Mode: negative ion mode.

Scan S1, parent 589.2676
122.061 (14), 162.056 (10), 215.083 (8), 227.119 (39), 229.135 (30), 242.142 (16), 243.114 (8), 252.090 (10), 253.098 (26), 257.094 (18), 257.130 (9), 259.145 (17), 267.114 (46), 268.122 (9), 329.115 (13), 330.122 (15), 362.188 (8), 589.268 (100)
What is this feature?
Small ions: 122.061 C7H8NO-. No formula scored well. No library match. Collision energy 27.5.

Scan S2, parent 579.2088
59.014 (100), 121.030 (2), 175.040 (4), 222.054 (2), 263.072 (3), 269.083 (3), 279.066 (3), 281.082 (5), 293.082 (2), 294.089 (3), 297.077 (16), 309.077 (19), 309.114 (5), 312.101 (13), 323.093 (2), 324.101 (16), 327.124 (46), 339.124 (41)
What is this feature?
[M+CH3COO]- of C26H32O11; probably Dehydrodiconiferyl alcohol 4-O-beta-D-glucopyranoside, COc1cc(C2Oc3c(OC)cc(C=CCO)cc3C2CO)ccc1OC1OC(CO)C(O)C(O)C1O or a near isomer. Estimated probability 0.81. Collision energy 27.5.
Peak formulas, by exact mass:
59.014: C2H3O2-
175.040: C10H7O3-
281.082: C17H13O4-
297.077: C17H13O5-
309.077: C18H13O5-
309.114: C19H17O4-
312.101: C18H16O5-•
324.101: C19H16O5-•
327.124: C19H19O5-
339.124: C20H19O5-
Candidates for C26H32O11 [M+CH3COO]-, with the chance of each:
Dehydrodiconiferyl alcohol 4-O-beta-D-glucopyranoside, COc1cc(C2Oc3c(OC)cc(C=CCO)cc3C2CO)ccc1OC1OC(CO)C(O)C(O)C1O: 0.36
COc1cc(C2Oc3c(OC)cc(C=CCO)cc3C2COC2OC(CO)C(O)C(O)C2O)ccc1O: 0.10
COc1cc(C2Oc3c(OC)cc(C=CCOC4OC(CO)C(O)C(O)C4O)cc3C2CO)ccc1O: 0.10
COc1cc(C2Oc3c(OC)cc(C4(O)CC4)cc3C2CO)ccc1OC1OC(CO)C(O)C(O)C1O: 0.04
something else: 0.40

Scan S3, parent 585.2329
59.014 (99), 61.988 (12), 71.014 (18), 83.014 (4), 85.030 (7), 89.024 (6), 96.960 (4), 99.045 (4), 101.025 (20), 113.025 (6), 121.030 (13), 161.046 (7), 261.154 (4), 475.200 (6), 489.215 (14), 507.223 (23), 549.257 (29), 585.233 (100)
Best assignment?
Mass differences fit HCl to 549.257. Small ions: 113.025 C5H5O3-, 101.025 C4H5O3-, 89.024 C3H5O3-, 85.030 C4H5O2-, 71.014 C3H3O2-, 59.014 C2H3O2-. No formula scored well. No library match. Collision energy 27.5.

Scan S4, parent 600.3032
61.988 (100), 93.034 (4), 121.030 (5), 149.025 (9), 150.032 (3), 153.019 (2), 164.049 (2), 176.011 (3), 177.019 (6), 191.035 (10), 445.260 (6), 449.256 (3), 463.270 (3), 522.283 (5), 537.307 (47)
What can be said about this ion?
Candidate ion formulas, none certain: C29H46NO12- (score 0.84, explains 97%). If C29H46NO12-: main product ions: 445.260 C26H37O6-, 191.035 C10H7O4-, 177.019 C9H5O4-, 149.025 C8H5O3-, 121.030 C7H5O2-, 93.034 C6H5O-. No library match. Collision energy 27.5.

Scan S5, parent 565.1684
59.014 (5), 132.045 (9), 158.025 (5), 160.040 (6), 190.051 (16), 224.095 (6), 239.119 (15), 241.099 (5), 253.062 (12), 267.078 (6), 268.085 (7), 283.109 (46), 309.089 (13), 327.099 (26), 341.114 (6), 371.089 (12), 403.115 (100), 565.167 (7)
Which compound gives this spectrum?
Ion formula probably C25H29N2O13-. Estimated probability 0.59. Collision energy 27.5.
Peak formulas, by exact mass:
59.014: C2H3O2-
132.045: C8H6NO-
160.040: C9H6NO2-
190.051: C10H8NO3-
239.119: C15H15N2O-
241.099: C14H13N2O2-
253.062: C14H9N2O3-
267.078: C15H11N2O3-
283.109: C16H15N2O3-
309.089: C17H13N2O4-
327.099: C17H15N2O5-
341.114: C18H17N2O5-
371.089: C18H15N2O7-
403.115: C19H19N2O8-
565.167: C25H29N2O13- precursor

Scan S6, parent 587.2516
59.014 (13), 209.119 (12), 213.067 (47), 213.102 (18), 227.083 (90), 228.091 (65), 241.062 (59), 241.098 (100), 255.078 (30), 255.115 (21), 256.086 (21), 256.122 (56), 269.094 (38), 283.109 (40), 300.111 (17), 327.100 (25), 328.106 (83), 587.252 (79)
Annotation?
Ion formula probably C32H35N4O7-. Estimated probability 0.56. Collision energy 27.5.
Peak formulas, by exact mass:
59.014: C2H3O2-
209.119: C12H17O3-
213.067: C12H9N2O2-
227.083: C13H11N2O2-
228.091: C13H12N2O2-•
241.062: C13H9N2O3-
241.098: C14H13N2O2-
255.078: C14H11N2O3-
255.115: C15H15N2O2-
256.086: C14H12N2O3-•
256.122: C15H16N2O2-•
269.094: C15H13N2O3-
283.109: C16H15N2O3-
300.111: C16H16N2O4-•
327.100: C17H15N2O5-
328.106: C17H16N2O5-•
587.252: C32H35N4O7- precursor

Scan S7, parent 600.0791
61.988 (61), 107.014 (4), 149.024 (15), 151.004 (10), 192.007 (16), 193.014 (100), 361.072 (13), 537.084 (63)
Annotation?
Candidate ion formulas, none certain: C30H18NO13- (score 0.38, explains 100%). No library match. Collision energy 27.5.

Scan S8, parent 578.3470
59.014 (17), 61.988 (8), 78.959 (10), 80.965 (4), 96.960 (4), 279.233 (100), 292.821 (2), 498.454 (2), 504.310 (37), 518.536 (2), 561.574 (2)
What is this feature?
Probably LPC 18:2, C26H50NO7P, as [M+CH3COO]-. Estimated probability 0.86. Collision energy 27.5.
Peak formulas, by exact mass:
59.014: C2H3O2-
78.959: O3P-
279.233: C18H31O2-
504.310: C25H47NO7P- loss of C3H6O2

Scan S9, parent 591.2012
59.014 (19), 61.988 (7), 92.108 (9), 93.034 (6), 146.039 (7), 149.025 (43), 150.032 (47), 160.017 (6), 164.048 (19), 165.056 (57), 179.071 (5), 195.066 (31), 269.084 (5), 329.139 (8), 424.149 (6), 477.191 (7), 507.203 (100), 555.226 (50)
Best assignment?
Mass differences fit HCl to 555.226. Small ions: 59.014 C2H3O2-. No formula scored well. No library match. Collision energy 27.5.

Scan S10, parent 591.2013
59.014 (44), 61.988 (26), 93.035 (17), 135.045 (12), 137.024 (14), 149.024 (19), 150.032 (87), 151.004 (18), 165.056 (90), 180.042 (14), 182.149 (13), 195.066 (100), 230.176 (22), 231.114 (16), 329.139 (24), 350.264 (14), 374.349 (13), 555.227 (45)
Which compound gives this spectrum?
Small ions: 93.035 C6H5O-, 59.014 C2H3O2-. Possible markers: 93.035 (phenolate). Candidate ion formulas, none certain: C28H35N2O10S- (score 0.17, explains 79%). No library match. Collision energy 27.5.

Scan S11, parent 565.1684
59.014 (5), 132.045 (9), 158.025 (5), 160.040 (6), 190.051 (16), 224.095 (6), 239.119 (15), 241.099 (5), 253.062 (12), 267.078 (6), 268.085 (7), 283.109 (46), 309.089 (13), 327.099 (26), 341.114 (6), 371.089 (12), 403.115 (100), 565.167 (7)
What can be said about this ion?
Ion formula probably C25H29N2O13-. Estimated probability 0.59. Collision energy 27.5.
Peak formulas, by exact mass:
59.014: C2H3O2-
132.045: C8H6NO-
160.040: C9H6NO2-
190.051: C10H8NO3-
239.119: C15H15N2O-
241.099: C14H13N2O2-
253.062: C14H9N2O3-
267.078: C15H11N2O3-
283.109: C16H15N2O3-
309.089: C17H13N2O4-
327.099: C17H15N2O5-
341.114: C18H17N2O5-
371.089: C18H15N2O7-
403.115: C19H19N2O8-
565.167: C25H29N2O13- precursor

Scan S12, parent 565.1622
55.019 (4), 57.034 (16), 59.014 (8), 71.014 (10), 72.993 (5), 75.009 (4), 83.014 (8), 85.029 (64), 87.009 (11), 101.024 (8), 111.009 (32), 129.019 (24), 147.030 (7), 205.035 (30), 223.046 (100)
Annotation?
Small ions: 147.030 C5H7O5-, 111.009 C5H3O3-, 101.024 C4H5O3-, 87.009 C3H3O3-, 85.029 C4H5O2-, 83.014 C4H3O2-, 71.014 C3H3O2-, 59.014 C2H3O2-, 57.034 C3H5O-. Candidate ion formulas, none certain: C30H30O9P- (score 0.17, explains 100%). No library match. Collision energy 27.5.

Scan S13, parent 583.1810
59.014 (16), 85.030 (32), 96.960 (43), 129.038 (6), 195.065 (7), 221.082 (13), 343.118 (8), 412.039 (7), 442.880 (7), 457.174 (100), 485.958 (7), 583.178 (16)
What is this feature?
Small ions: 85.030 C4H5O2-, 59.014 C2H3O2-. No formula scored well. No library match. Collision energy 27.5.

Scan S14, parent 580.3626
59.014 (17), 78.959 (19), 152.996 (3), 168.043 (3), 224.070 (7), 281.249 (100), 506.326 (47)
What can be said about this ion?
Tentatively the lipid LPC 18:1 (C26H52NO7P, [M+CH3COO]-). Estimated probability 0.58. Collision energy 27.5.
Peak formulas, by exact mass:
59.014: C2H3O2-
78.959: O3P-
224.070: C7H15NO5P-
281.249: C18H33O2-
506.326: C25H49NO7P- loss of C3H6O2

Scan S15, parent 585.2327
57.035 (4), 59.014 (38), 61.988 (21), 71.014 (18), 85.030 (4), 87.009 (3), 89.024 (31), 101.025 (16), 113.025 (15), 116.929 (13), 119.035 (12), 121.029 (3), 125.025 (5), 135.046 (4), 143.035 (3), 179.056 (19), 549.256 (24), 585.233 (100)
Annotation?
Mass differences fit HCl to 549.256. Small ions: 125.025 C6H5O3-, 113.025 C5H5O3-, 101.025 C4H5O3-, 89.024 C3H5O3-, 87.009 C3H3O3-, 85.030 C4H5O2-, 71.014 C3H3O2-, 59.014 C2H3O2-, 57.035 C3H5O-. Possible markers: 113.025 (hexuronic acid or hexose fragment), 89.024 (lactate). No formula scored well. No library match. Collision energy 27.5.

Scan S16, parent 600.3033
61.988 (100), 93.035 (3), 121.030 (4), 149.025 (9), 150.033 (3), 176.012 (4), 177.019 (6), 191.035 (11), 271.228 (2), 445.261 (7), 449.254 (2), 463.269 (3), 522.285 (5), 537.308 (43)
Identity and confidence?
Candidate ion formulas, none certain: C29H46NO12- (score 0.78, explains 100%). If C29H46NO12-: main product ions: 445.261 C26H37O6-, 191.035 C10H7O4-, 177.019 C9H5O4-, 149.025 C8H5O3-, 121.030 C7H5O2-. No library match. Collision energy 27.5.

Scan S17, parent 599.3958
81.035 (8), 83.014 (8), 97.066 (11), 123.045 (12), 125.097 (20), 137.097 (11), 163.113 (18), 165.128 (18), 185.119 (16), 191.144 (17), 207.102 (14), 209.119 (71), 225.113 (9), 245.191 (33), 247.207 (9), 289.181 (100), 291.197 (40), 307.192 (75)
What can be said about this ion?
Ion formula probably C36H55O7-. Estimated probability 0.77. Collision energy 27.5.
Peak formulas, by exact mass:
81.035: C5H5O-
83.014: C4H3O2-
97.066: C6H9O-
123.045: C7H7O2-
125.097: C8H13O-
137.097: C9H13O-
163.113: C11H15O-
165.128: C11H17O-
185.119: C10H17O3-
191.144: C13H19O-
207.102: C12H15O3-
209.119: C12H17O3-
225.113: C12H17O4-
245.191: C17H25O-
247.207: C17H27O-
289.181: C18H25O3-
291.197: C18H27O3-
307.192: C18H27O4-

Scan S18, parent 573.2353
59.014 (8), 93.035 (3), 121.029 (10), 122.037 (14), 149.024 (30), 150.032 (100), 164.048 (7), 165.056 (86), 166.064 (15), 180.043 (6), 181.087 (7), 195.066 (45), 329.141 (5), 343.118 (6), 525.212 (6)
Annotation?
Tentatively COc1cc(C(O)C(CO)Oc2ccc(C(O)C(CO)Oc3ccc(CCCO)cc3OC)cc2OC)ccc1O (C30H38O11, [M-H]-). Estimated probability 0.70. Collision energy 27.5.
Peak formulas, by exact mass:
59.014: C2H3O2-
121.029: C7H5O2-
122.037: C7H6O2-•
149.024: C8H5O3-
150.032: C8H6O3-•
165.056: C9H9O3-
166.064: C9H10O3-•
181.087: C10H13O3-
195.066: C10H11O4-
329.141: C19H21O5-
343.118: C19H19O6-
525.212: C29H33O9- loss of CH4O2
Candidates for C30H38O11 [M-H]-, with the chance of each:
COc1cc(C(O)C(CO)Oc2ccc(C(O)C(CO)Oc3ccc(CCCO)cc3OC)cc2OC)ccc1O: 0.70
something else: 0.30

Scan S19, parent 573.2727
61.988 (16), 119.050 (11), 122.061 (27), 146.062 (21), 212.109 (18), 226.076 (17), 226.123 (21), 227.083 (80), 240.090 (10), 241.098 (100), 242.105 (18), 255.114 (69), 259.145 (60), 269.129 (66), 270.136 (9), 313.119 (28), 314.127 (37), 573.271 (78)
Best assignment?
Small ions: 122.061 C7H8NO-. No formula scored well. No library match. Collision energy 27.5.

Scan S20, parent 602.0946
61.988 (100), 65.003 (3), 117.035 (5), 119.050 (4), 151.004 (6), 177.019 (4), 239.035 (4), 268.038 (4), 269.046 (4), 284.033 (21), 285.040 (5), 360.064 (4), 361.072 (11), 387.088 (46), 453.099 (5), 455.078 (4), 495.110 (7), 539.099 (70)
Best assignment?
Candidate ion formulas, none certain: C30H20NO13- (score 0.77, explains 100%). If C30H20NO13-: assigned ions: 495.110 C29H19O8-, 455.078 C26H15O8-, 453.099 C27H17O7-, 387.088 C23H15O6-, 361.072 C21H13O6-, 285.040 C15H9O6-, 177.019 C9H5O4-, 117.035 C8H5O-. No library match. Collision energy 27.5.

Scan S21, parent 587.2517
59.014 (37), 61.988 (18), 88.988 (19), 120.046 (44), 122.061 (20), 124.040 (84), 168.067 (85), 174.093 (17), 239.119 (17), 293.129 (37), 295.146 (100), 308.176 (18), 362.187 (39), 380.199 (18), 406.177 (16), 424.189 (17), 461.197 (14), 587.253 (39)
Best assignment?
Ion formula probably C32H35N4O7-. Estimated probability 0.51. Collision energy 27.5.
Peak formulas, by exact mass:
59.014: C2H3O2-
88.988: C2HO4-
120.046: C7H6NO-
122.061: C7H8NO-
124.040: C6H6NO2-
168.067: C8H10NO3-
174.093: C11H12NO-
239.119: C15H15N2O-
293.129: C18H17N2O2-
295.146: C18H19N2O2-
362.187: C22H24N3O2-
380.199: C22H26N3O3-
406.177: C23H24N3O4-
587.253: C32H35N4O7- precursor

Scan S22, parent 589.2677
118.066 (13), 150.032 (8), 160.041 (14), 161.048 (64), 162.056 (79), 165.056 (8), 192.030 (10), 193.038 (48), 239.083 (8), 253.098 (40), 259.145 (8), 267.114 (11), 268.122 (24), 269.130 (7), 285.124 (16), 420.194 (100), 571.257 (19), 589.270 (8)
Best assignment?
Mass differences fit H2O to 571.257. Small ions: 118.066 C8H8N-. Candidate ion formulas, none certain: C32H37N4O7- (score 0.11, explains 100%). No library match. Collision energy 27.5.

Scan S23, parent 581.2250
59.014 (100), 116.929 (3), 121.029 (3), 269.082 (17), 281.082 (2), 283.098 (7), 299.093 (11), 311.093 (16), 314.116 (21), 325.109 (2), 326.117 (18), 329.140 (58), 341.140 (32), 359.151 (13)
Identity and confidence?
Ion formula probably C28H37O13-. Estimated probability 0.83. Collision energy 27.5.
Peak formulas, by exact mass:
59.014: C2H3O2-
269.082: C16H13O4-
283.098: C17H15O4-
299.093: C17H15O5-
311.093: C18H15O5-
314.116: C18H18O5-•
326.117: C19H18O5-•
329.140: C19H21O5-
341.140: C20H21O5-
359.151: C20H23O6-

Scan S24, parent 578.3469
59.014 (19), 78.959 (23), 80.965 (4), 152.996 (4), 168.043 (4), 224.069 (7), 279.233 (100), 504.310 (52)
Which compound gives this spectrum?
Tentatively the lipid LPC 18:2 (C26H50NO7P, [M+CH3COO]-). Estimated probability 0.50. Collision energy 27.5.
Peak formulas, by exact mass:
59.014: C2H3O2-
78.959: O3P-
168.043: C4H11NO4P-
224.069: C7H15NO5P-
279.233: C18H31O2-
504.310: C25H47NO7P- loss of C3H6O2

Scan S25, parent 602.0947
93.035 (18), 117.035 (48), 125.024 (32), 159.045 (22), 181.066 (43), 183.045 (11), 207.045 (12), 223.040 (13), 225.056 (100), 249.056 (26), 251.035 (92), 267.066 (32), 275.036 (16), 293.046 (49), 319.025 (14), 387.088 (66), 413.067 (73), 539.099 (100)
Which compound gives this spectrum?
Ion formula probably C30H20NO13-. Estimated probability 0.60. Collision energy 27.5.
Peak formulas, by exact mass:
93.035: C6H5O-
117.035: C8H5O-
125.024: C6H5O3-
159.045: C10H7O2-
181.066: C13H9O-
183.045: C12H7O2-
225.056: C14H9O3-
249.056: C16H9O3-
267.066: C16H11O4-
293.046: C17H9O5-
387.088: C23H15O6-
413.067: C24H13O7-

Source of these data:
Species named by the depositors: Cycas revoluta
MS platform: Q Exactive
Data set: Reference metabolome of Cycas revoluta, several tissues, redundant spectra removed
